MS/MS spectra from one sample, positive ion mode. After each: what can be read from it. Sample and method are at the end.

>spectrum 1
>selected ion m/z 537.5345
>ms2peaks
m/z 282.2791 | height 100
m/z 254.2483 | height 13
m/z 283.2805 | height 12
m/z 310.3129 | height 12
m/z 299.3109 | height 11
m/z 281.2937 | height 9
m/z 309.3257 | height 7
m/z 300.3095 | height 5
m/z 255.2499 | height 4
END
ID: [M+H]+ of C34H68N2O2; a weak lead is N-[2-(hexadecanoylamino)ethyl]hexadecanamide, CCCCCCCCCCCCCCCC(=O)NCCNC(=O)CCCCCCCCCCCCCCC or something close to it. Estimated probability 0.56. RT 8.3 min.
Structure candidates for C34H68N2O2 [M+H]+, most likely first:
56% N-[2-(hexadecanoylamino)ethyl]hexadecanamide, CCCCCCCCCCCCCCCC(=O)NCCNC(=O)CCCCCCCCCCCCCCC
4% CCCCCCCCCCCCCCCCCC(=O)NCCNC(=O)CCCCCCCCCCCCC (in silico)
40% other
Peak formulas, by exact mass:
254.2483 C16H32NO+
281.2937 C18H37N2+
282.2791 C18H36NO+
309.3257 C20H41N2+

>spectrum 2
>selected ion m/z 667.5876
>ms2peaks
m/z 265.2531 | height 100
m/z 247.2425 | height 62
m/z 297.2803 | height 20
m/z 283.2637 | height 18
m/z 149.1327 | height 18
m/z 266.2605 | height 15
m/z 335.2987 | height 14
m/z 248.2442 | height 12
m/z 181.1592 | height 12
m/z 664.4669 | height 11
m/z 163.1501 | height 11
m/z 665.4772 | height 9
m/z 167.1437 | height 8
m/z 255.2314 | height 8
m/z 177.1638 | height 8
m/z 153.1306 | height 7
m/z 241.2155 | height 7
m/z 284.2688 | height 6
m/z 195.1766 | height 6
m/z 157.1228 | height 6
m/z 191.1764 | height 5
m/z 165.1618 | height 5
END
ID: Ion C41H79O6+, likely [M+H]+ of C41H78O6; structure open. Estimated probability 0.79. RT 9.0 min.
Peak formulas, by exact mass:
149.1327 C11H17+
157.1228 C9H17O2+
177.1638 C13H21+
181.1592 C12H21O+
241.2155 C15H29O2+
247.2425 C18H31+
255.2314 C16H31O2+
265.2531 C18H33O+
283.2637 C18H35O2+

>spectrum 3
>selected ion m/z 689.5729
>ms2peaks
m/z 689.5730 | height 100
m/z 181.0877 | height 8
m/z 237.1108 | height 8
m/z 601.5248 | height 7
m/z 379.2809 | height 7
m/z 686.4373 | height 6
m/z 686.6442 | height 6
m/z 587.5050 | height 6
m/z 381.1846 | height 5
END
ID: Tentative composition C43H77O6+. RT 10.3 min.

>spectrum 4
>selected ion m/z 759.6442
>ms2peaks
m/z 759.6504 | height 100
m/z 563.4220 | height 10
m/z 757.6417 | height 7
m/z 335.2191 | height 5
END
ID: Tentative composition C46H88NaO6+. A better scan would help confirm this. RT 10.2 min.

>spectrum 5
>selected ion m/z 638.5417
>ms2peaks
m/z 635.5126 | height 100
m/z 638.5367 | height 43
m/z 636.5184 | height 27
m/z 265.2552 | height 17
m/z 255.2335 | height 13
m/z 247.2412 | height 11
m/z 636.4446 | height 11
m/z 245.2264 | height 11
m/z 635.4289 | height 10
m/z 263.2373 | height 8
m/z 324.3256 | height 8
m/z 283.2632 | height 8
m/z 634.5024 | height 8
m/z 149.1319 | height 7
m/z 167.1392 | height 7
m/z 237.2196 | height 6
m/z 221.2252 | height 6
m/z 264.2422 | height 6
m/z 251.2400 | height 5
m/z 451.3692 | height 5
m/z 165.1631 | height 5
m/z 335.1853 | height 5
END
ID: By mass alone: 165.1631 C12H21+, 149.1319 C11H17+. RT 8.6 min.

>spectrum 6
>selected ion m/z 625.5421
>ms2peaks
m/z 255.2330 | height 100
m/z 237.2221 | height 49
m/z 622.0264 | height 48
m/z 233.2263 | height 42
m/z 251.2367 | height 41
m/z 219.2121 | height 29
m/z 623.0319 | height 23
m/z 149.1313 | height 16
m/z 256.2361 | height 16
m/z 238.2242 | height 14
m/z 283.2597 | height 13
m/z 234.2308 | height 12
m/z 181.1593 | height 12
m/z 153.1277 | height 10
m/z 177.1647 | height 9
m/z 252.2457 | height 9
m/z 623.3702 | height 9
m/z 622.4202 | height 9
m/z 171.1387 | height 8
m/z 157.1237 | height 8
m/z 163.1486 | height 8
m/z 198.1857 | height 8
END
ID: By mass alone: 163.1486 C12H19+, 153.1277 C10H17O+. RT 8.6 min.

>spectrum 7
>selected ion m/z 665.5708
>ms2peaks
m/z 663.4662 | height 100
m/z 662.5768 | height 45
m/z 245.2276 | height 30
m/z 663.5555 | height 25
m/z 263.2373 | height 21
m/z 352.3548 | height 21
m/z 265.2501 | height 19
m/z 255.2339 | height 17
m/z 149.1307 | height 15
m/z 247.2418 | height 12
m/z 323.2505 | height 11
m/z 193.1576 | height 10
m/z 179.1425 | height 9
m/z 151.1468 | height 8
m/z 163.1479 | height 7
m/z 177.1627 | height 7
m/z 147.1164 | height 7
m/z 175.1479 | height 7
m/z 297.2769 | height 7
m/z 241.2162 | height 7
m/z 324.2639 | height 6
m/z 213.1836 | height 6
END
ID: Tentative composition C41H77O6+. Some main peaks are unassigned, so the spectrum may be mixed. RT 8.6 min.

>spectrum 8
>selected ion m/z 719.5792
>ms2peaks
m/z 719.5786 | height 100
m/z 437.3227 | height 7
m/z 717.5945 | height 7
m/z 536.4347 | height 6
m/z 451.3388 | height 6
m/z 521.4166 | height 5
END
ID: Tentative composition C42H80NaO7+. Estimated probability 0.77. RT 9.4 min.
Peak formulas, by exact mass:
437.3227 C24H46NaO5+
719.5786 precursor

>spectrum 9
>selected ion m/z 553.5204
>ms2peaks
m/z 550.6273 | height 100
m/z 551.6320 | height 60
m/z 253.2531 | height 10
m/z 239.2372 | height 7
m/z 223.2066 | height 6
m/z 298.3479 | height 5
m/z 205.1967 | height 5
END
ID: Reads as inorganic or metal-containing ion. Estimated probability 0.80. RT 9.4 min.

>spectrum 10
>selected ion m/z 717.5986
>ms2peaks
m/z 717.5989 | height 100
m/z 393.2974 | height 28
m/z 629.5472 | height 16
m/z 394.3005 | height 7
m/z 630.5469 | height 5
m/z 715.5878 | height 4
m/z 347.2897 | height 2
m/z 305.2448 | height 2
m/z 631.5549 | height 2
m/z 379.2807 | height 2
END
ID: Ion C43H82NaO6+, likely [M+Na]+ of C43H82O6; structure open. A better scan would help confirm this. Estimated probability 0.76. RT 9.8 min.
Peak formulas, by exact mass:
305.2448 C18H34NaO2+
347.2897 C21H40NaO2+
379.2807 C21H40NaO4+
717.5989 precursor

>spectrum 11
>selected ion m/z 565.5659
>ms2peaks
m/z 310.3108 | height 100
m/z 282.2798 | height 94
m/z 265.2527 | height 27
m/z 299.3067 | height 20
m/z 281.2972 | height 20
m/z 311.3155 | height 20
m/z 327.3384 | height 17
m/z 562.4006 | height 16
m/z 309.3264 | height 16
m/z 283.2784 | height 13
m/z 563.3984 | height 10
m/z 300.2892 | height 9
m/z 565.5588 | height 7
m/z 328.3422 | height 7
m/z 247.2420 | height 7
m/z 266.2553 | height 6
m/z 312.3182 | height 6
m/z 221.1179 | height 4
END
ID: Tentative composition C36H73N2O2+. This spectrum alone may not be enough to confirm it. Estimated probability 0.80. RT 9.6 min.
Structure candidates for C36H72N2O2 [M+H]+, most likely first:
11% N-[2-(hexadecanoylamino)ethyl]octadecanamide, CCCCCCCCCCCCCCCCCC(=O)NCCNC(=O)CCCCCCCCCCCCCCC
5% CCCCCCCCCCCCCCCC(=O)NCCN(CC)C(=O)CCCCCCCCCCCCCCC (in silico)
84% other
Peak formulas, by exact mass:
247.2420 C18H31+
265.2527 C18H33O+
282.2798 C18H36NO+
300.2892 C18H38NO2+
309.3264 C20H41N2+
310.3108 C20H40NO+

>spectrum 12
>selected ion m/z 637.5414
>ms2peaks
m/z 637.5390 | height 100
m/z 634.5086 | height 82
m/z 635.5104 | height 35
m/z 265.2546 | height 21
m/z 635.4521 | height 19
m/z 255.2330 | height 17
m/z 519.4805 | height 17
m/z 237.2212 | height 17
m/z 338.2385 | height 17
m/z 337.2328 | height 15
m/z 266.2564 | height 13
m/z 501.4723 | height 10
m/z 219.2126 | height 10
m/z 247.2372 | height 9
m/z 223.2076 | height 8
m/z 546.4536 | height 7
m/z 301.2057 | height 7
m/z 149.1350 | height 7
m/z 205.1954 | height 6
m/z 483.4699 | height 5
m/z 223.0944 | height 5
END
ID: Tentative composition C39H73O6+. This ion alone may not settle the call. Some main peaks are unassigned, so the spectrum may be mixed. RT 8.4 min.

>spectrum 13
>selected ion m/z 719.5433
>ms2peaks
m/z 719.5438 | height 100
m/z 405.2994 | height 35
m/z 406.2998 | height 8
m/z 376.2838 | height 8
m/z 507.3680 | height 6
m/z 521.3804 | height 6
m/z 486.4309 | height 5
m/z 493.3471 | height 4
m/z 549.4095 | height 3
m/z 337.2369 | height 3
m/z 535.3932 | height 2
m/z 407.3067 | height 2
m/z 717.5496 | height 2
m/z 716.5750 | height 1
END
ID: Unassigned. RT 8.6 min.

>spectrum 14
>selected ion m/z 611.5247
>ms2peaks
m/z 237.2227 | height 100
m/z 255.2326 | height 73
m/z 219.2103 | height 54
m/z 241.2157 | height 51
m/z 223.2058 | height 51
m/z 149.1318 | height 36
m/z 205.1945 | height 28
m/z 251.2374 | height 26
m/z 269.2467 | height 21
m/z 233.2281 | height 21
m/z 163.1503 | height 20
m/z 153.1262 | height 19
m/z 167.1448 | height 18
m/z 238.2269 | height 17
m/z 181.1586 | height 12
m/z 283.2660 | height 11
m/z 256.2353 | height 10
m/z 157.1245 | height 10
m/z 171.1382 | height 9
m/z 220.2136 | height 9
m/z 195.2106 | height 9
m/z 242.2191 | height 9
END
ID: Tentative composition C37H71O6+. Estimated probability 0.83. RT 8.3 min.
Peak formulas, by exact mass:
149.1318 C11H17+
153.1262 C10H17O+
171.1382 C10H19O2+
181.1586 C12H21O+
195.2106 C14H27+
205.1945 C15H25+
219.2103 C16H27+
223.2058 C15H27O+
241.2157 C15H29O2+
251.2374 C17H31O+
255.2326 C16H31O2+
269.2467 C17H33O2+

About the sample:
MS platform: maXis
Material: synthetic acyl ester mixture with fatty acid C4:0
Method: LC-MS/MS, maXis Q-ToF, positive mode
Run type: standard
Data set: Synthetic mixtures of acyl esters
